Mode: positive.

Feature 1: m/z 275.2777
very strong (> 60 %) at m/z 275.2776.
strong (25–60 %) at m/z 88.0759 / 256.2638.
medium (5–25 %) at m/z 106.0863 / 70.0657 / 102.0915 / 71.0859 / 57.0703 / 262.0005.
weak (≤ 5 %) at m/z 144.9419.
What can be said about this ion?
Low-mass fragments fit 71.0859 C5H11+, 70.0657 C4H8N+, 57.0703 C4H9+. Possible markers: 70.0657 (proline immonium). tR 11.9 min.

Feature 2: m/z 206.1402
very strong (> 60 %) at m/z 115.9642.
strong (25–60 %) at m/z 148.0871 [C8H10N3+ (loss of C2H6N2)] / 107.0606 [C6H7N2+ (loss of C4H9N3)] / 165.1137 [C8H13N4+ (loss of C2H3N)].
medium (5–25 %) at m/z 133.9749 / 124.0870 [C6H10N3+ (loss of C4H6N2)] / 59.0609 [C2H7N2+] / 83.0607 [C4H7N2+] / 184.0013 / 113.9639 / 116.9722 / 189.1136 [C10H13N4+ (loss of NH3)] / 165.9906.
weak (≤ 5 %) at m/z 166.0978 / 206.1408 [C10H16N5+ (precursor)] / 80.9482 / 58.0658 / 114.9653 / 131.9743 / 142.9752 / 84.9457 / 156.9903.
Annotation?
The ion is C10H16N5+. (p = 0.90). tR 11.9 min.

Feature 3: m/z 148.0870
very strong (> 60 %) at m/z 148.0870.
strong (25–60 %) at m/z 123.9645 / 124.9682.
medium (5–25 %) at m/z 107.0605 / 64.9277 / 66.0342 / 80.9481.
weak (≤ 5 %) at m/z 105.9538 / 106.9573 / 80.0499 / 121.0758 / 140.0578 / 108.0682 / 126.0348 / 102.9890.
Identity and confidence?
Best ion formula, uncertain: C8H10N3+. tR 11.8 min.

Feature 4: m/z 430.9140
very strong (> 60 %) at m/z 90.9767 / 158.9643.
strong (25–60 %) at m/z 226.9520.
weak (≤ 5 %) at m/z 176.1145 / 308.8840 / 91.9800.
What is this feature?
Reads as salt cluster ion (C6H6O12Na7+). (p = 0.84). tR 11.8 min.

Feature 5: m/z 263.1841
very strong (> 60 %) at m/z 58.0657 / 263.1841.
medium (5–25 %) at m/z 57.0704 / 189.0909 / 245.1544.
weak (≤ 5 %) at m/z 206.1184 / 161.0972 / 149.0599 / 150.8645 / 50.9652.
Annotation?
Best ion formula, uncertain: C16H24NO2+. What was isolated is the M+1 isotope of that ion. (p = 0.75). tR 11.8 min.

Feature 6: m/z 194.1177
very strong (> 60 %) at m/z 194.1175 [C11H16NO2+ (precursor)] / 135.0442 [C8H7O2+ (loss of C3H9N)].
medium (5–25 %) at m/z 58.0656 [C3H8N+].
weak (≤ 5 %) at m/z 107.0490 [C7H7O+ (loss of C4H9NO)] / 136.0475 / 136.0862 / 176.0825 / 96.1068.
Identity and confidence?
Tentatively (4-carboxyphenyl)methyl-trimethylazanium, C[N+](C)(C)Cc1ccc(C(=O)O)cc1 (C11H16NO2, [M]+). (p = 0.58). tR 11.8 min.
Candidates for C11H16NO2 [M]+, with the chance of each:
- 58% (4-carboxyphenyl)methyl-trimethylazanium, C[N+](C)(C)Cc1ccc(C(=O)O)cc1
- 6% (3-carboxyphenyl)methyl-trimethylazanium, C[N+](C)(C)Cc1cccc(C(=O)O)c1
- 36% something else

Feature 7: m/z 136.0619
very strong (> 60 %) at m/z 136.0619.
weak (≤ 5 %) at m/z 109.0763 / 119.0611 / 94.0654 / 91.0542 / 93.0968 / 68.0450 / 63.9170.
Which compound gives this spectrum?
Best ion formula, uncertain: C5H6N5+. tR 11.8 min.

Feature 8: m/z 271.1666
very strong (> 60 %) at m/z 271.1674 [C14H19N6+ (precursor)].
strong (25–60 %) at m/z 124.0871 [C6H10N3+] / 230.1405 [C12H16N5+ (loss of C2H3N)] / 148.0875 [C8H10N3+].
medium (5–25 %) at m/z 189.1137 [C10H13N4+ (loss of C4H6N2)] / 254.2481 / 135.0029 / 254.1403 [C14H16N5+ (loss of NH3)] / 172.0867 [C10H10N3+ (loss of C4H9N3)] / 190.0201 / 224.8087 / 107.0605 [C6H7N2+].
weak (≤ 5 %) at m/z 71.8813 / 54.9490.
Identity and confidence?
Best ion formula, uncertain: C14H19N6+. (p = 0.58). tR 11.8 min.

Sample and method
Sample origin: Pseudomonas psychrophila
Mass spectrometer: Q Exactive
Preparation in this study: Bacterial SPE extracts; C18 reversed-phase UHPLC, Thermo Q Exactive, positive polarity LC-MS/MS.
Sample: method: C18 RP, positive, Q Exactive
Data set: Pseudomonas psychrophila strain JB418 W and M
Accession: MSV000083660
